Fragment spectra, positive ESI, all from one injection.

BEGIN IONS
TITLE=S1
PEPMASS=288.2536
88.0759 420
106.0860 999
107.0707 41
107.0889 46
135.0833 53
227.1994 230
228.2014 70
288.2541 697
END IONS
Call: Tentatively CCCCCCCCCCCCCNC(CO)C(=O)O or a related isomer (C16H33NO3, [M+H]+). This scan alone may not settle the call. Estimated probability 0.69. Elutes at 5.2 min.
Fragment ions: 288.2541 C16H34NO3+ precursor | 227.1994 C14H27O2+ (C2H7NO lost) | 107.0707 C4H11O3+ (C12H23N lost) | 106.0860 C4H12NO2+ (C12H22O lost) | 88.0759 C4H10NO+
Ranked candidates for C16H33NO3 [M+H]+: CCCCCCCCCCCCCNC(CO)C(=O)O (9%) | 2-(dodecylamino)-4-hydroxybutanoic acid, CCCCCCCCCCCCNC(CCO)C(=O)O (6%) | none of these (85%)

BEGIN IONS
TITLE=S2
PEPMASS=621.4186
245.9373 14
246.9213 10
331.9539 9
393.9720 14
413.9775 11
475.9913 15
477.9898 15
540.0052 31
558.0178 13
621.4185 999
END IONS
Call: Tentative composition C30H62NaO11+. Another ion of the same compound would help confirm this. Elutes at 5.0 min.

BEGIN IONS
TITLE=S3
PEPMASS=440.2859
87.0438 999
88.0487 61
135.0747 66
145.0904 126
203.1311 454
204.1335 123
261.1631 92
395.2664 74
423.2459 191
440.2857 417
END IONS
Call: The ion is C20H42NO9+. This scan alone may not settle the call. Estimated probability 0.93. Elutes at 5.0 min.
Fragment ions: 440.2857 C20H42NO9+ precursor | 203.1311 C13H17NO+• | 87.0438 C4H7O2+

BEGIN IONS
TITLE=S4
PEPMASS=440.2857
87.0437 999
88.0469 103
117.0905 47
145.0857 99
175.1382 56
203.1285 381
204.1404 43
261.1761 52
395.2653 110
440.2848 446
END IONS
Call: [M+NH4]+ of C20H38O9, probably CCCCCCCC(=O)OCCOCCOCCOCCOCCOCC(=O)O. This scan alone may not settle the call. Estimated probability 0.72. Elutes at 5.0 min.
Fragment ions: 440.2848 C20H42NO9+ precursor | 395.2653 C19H39O8+ (CH3NO lost) | 203.1285 C10H19O4+ | 145.0857 C7H13O3+ | 117.0905 C6H13O2+ | 87.0437 C4H7O2+
Ranked candidates for C20H38O9 [M+NH4]+: CCCCCCCC(=O)OCCOCCOCCOCCOCCOCC(=O)O (72%) | none of these (28%)

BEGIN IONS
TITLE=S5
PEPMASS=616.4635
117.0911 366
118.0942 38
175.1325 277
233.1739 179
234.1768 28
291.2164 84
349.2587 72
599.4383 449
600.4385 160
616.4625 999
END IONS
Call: [M+NH4]+ of C30H62O11, probably PPG (10), CC(O)COC(C)COC(C)COC(C)COC(C)COC(C)COC(C)COC(C)COC(C)COC(C)CO. Estimated probability 0.74. Elutes at 5.0 min.
Fragment ions: 616.4625 C30H66NO11+ precursor | 599.4383 C30H63O11+ (NH3 lost) | 291.2164 C15H31O5+ | 233.1739 C12H25O4+ | 175.1325 C9H19O3+ | 117.0911 C6H13O2+
Ranked candidates for C30H62O11 [M+NH4]+: PPG (10), CC(O)COC(C)COC(C)COC(C)COC(C)COC(C)COC(C)COC(C)COC(C)COC(C)CO (74%) | CC(O)COC(C)COC(C)COC(C)COC(C)COCC(C)OCC(C)OCC(C)OCC(C)OCC(C)O (7%) | none of these (19%)

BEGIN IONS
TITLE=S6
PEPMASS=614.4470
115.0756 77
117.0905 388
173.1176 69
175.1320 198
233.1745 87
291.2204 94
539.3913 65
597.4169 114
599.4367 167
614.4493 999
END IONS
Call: Tentative composition C30H64NO11+. Estimated probability 0.60. Elutes at 5.1 min.
Fragment ions: 614.4493 C30H64NO11+ precursor | 597.4169 C30H61O11+ (NH3 lost) | 291.2204 C18H29NO2+• | 233.1745 C12H25O4+ | 175.1320 C9H19O3+ | 173.1176 C9H17O3+ | 117.0905 C6H13O2+ | 115.0756 C6H11O2+

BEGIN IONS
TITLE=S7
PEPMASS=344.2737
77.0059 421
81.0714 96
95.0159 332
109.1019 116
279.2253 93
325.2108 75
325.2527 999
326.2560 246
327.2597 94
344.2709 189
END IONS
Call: Fragments with one fitting formula: 109.1019 C8H13+. Formula: undetermined. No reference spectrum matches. Elutes at 5.1 min.

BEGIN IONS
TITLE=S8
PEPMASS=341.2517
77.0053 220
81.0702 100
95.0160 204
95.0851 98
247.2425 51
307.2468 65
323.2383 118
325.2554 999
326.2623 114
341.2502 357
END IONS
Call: Ion C20H37O2S+, likely [M+H]+ of C20H36O2S; structure open. Elutes at 5.2 min.

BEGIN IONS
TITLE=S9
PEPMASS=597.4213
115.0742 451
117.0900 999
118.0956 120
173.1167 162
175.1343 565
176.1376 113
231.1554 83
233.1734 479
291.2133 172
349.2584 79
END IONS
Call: Ion C30H61O11+, likely [M+H]+ of C30H60O11; structure open. Likely class: Organooxygen compounds. Estimated probability 0.78. Elutes at 5.1 min.
Fragment ions: 349.2584 C18H37O6+ | 233.1734 C12H25O4+ | 173.1167 C9H17O3+ | 117.0900 C6H13O2+ | 115.0742 C6H11O2+

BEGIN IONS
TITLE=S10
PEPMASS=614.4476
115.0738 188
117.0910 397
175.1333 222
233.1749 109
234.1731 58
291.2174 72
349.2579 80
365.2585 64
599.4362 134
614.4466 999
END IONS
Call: Tentative composition C30H64NO11+. Estimated probability 0.62. Elutes at 5.1 min.
Fragment ions: 614.4466 C30H64NO11+ precursor | 349.2579 C18H37O6+ | 291.2174 C15H31O5+ | 233.1749 C12H25O4+ | 175.1333 C9H19O3+ | 117.0910 C6H13O2+

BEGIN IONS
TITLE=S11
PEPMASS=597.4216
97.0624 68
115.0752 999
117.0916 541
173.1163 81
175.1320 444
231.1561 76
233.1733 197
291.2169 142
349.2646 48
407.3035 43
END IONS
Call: Ion C30H61O11+, likely [M+H]+ of C30H60O11; structure open. Estimated probability 0.78. Elutes at 5.1 min.
Fragment ions: 291.2169 C15H31O5+ | 233.1733 C12H25O4+ | 175.1320 C9H19O3+ | 173.1163 C9H17O3+ | 117.0916 C6H13O2+ | 115.0752 C6H11O2+

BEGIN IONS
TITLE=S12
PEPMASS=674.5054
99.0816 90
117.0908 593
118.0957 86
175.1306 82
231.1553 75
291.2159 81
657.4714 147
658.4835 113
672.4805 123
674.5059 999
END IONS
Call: Tentative composition C33H72NO12+. This scan alone may not settle the call. Elutes at 5.2 min.

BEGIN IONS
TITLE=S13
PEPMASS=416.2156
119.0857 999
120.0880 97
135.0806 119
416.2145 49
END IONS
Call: Fragments with one fitting formula: 135.0806 C9H11O+, 119.0857 C9H11+. Formula: undetermined. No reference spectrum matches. Elutes at 5.2 min.

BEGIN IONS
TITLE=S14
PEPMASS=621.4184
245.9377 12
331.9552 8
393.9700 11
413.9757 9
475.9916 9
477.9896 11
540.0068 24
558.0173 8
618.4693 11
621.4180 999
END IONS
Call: Tentative composition C30H62NaO11+. Another ion of the same compound would help confirm this. Elutes at 5.0 min.

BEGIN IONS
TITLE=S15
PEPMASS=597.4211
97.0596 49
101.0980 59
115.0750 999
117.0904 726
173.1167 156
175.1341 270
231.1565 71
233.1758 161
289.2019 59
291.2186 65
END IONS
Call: Tentative composition C30H61O11+. Another ion of the same compound would help confirm this. Estimated probability 0.64. Elutes at 5.2 min.
Fragment ions: 289.2019 C15H29O5+ | 173.1167 C9H17O3+ | 117.0904 C6H13O2+ | 115.0750 C6H11O2+

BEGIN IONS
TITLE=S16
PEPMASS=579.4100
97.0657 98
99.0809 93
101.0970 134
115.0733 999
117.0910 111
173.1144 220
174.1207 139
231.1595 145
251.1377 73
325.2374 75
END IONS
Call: Tentative composition C30H59O10+. This scan alone may not settle the call. Some main peaks are unassigned, so the spectrum may be mixed. Elutes at 5.1 min.

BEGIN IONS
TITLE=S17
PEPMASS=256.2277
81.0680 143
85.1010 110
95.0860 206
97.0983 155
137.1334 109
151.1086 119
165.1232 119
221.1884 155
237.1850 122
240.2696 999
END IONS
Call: Tentative composition C15H30NO2+. Elutes at 5.1 min.

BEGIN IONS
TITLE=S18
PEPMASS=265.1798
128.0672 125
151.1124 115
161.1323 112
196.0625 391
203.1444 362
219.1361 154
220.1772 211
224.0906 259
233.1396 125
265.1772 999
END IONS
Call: Fragments with one fitting formula: 161.1323 C12H17+, 151.1124 C10H15O+. Formula: undetermined. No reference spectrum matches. Elutes at 5.2 min.

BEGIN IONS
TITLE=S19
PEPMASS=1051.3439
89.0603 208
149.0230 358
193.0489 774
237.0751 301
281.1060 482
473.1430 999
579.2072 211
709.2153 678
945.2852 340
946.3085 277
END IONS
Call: Tentatively Cochphthester G, O=C(OCCOCCO)c1ccccc1C(=O)OCCOCCOC(=O)c1ccccc1C(=O)OCCOCCOC(=O)c1ccccc1C(=O)OCCOCCOC(=O)c1ccccc1C(=O)OCCOCCO (C52H58O23, [M+H]+). Estimated probability 0.63. Elutes at 5.2 min.
Fragment ions: 946.3085 C45H54O22+• | 945.2852 C48H49O20+ (C4H10O3 lost) | 579.2072 C28H35O13+ | 473.1430 C24H25O10+ | 237.0751 C12H13O5+ | 193.0489 C10H9O4+ | 149.0230 C8H5O3+ | 89.0603 C4H9O2+
Ranked candidates for C52H58O23 [M+H]+: Cochphthester G, O=C(OCCOCCO)c1ccccc1C(=O)OCCOCCOC(=O)c1ccccc1C(=O)OCCOCCOC(=O)c1ccccc1C(=O)OCCOCCOC(=O)c1ccccc1C(=O)OCCOCCO (63%) | none of these (37%)

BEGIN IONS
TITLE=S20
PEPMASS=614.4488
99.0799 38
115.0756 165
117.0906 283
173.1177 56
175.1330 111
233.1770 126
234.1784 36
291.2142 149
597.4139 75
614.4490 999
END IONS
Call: Fragments with one fitting formula: 173.1177 C9H17O3+, 115.0756 C6H11O2+. Formula: undetermined. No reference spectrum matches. Elutes at 5.1 min.

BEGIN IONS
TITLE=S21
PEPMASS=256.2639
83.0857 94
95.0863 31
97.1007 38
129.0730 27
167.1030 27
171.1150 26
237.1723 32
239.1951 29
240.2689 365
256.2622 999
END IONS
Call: Tentative composition C16H34NO+. Elutes at 5.0 min.

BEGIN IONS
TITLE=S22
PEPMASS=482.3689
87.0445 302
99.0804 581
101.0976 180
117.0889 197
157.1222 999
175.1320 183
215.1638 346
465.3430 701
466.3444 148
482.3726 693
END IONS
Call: Mass differences fit NH3 to 465.3430. Fragments with one fitting formula: 87.0445 C4H7O2+. Formula: undetermined. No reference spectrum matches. Elutes at 5.3 min.

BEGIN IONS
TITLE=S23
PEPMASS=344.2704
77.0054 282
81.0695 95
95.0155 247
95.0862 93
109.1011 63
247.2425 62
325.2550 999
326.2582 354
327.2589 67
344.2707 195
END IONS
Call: Fragments with one fitting formula: 109.1011 C8H13+, 95.0862 C7H11+, 81.0695 C6H9+. Formula: undetermined. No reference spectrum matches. Elutes at 5.2 min.

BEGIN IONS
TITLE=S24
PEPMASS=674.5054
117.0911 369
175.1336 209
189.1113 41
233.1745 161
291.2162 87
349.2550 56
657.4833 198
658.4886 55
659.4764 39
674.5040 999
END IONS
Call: Tentatively PPG (11), CC(O)COC(C)COC(C)COC(C)COC(C)COC(C)COC(C)COC(C)COC(C)COC(C)COC(C)CO or a related isomer (C33H68O12, [M+NH4]+). This scan alone may not settle the call. Estimated probability 0.55. Elutes at 5.2 min.
Fragment ions: 674.5040 C33H72NO12+ precursor | 291.2162 C15H31O5+ | 233.1745 C12H25O4+ | 189.1113 C9H17O4+ | 175.1336 C9H19O3+ | 117.0911 C6H13O2+
Ranked candidates for C33H68O12 [M+NH4]+: PPG (11), CC(O)COC(C)COC(C)COC(C)COC(C)COC(C)COC(C)COC(C)COC(C)COC(C)COC(C)CO (29%) | none of these (71%)

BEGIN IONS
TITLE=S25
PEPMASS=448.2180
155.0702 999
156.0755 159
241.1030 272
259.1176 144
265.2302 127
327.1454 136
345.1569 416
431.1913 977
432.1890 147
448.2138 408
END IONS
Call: Tentative composition C21H30N5O6+. Estimated probability 0.50. Elutes at 5.1 min.
Fragment ions: 448.2138 C21H30N5O6+ precursor | 432.1890 C20H26N5O6+ (CH4 lost) | 431.1913 C21H27N4O6+ (NH3 lost) | 327.1454 C17H19N4O3+ (C4H11NO3 lost) | 155.0702 C8H11O3+

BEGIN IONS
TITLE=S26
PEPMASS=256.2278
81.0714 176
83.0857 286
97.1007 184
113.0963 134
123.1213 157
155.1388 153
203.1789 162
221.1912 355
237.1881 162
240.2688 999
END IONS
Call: Tentative composition C15H30NO2+. Elutes at 5.1 min.

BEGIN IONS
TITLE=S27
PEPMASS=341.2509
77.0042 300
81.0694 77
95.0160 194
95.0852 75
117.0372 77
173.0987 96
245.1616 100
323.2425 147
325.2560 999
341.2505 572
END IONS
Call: Ion C20H37O2S+, likely [M+H]+ of C20H36O2S; structure open. Elutes at 5.0 min.

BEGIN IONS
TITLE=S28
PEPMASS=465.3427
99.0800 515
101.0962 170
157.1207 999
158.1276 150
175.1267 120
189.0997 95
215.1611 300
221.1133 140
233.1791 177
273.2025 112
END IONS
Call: The ion is C24H49O8+. Some main peaks are unassigned, so the spectrum may be mixed. Elutes at 5.3 min.

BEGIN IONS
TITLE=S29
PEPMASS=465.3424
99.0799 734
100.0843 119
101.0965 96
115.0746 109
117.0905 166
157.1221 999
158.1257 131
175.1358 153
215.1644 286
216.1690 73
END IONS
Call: Ion C24H49O8+, likely [M+H]+ of C24H48O8; structure open. Estimated probability 0.88. Elutes at 5.3 min.
Fragment ions: 215.1644 C12H23O3+ | 157.1221 C9H17O2+ | 117.0905 C6H13O2+ | 115.0746 C6H11O2+ | 101.0965 C6H13O+ | 99.0799 C6H11O+
Ranked candidates for C24H48O8 [M+H]+: C=CCOCC(C)OCC(C)OCC(C)OCC(C)OCC(C)OCC(C)OCC(C)O (in silico) (16%) | CCC(C)(C)C(=O)OCC(C)OCC(C)OCC(C)OCC(C)OCC(C)OCC(C)O (3%) | none of these (81%)

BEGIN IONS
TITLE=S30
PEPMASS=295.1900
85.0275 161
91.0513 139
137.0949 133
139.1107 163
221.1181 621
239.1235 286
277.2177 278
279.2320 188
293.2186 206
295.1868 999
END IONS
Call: Fragments with one fitting formula: 85.0275 C4H5O2+. Formula: undetermined. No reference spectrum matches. Elutes at 5.0 min.

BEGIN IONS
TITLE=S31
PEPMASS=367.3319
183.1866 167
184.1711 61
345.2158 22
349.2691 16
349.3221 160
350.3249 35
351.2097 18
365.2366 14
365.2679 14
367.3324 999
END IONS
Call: Tentative composition C22H43N2O2+. This scan alone may not settle the call. Elutes at 5.1 min.

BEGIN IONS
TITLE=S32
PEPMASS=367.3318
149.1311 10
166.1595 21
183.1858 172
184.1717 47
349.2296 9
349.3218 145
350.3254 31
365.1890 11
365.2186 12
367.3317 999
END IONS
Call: Tentative composition C22H43N2O2+. This scan alone may not settle the call. Estimated probability 0.78. Elutes at 5.1 min.
Fragment ions: 367.3317 C22H43N2O2+ precursor | 349.3218 C22H41N2O+ (H2O lost) | 183.1858 C11H23N2+ (C11H20O2 lost) | 166.1595 C11H20N+

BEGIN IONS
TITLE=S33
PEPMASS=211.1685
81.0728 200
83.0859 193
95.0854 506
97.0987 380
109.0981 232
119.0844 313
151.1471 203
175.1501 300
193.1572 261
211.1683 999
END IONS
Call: The ion is C13H23O2+. Elutes at 5.1 min.

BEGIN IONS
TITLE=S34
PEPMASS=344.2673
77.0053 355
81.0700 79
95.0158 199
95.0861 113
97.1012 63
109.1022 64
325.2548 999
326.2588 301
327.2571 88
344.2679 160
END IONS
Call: Fragments with one fitting formula: 97.1012 C7H13+, 95.0861 C7H11+, 81.0700 C6H9+. Formula: undetermined. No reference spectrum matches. Elutes at 5.0 min.

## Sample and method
Instrument: maXis
Study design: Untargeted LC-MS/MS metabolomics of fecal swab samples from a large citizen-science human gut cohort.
Run type: blank
Dataset: AmericanGut3K dataset
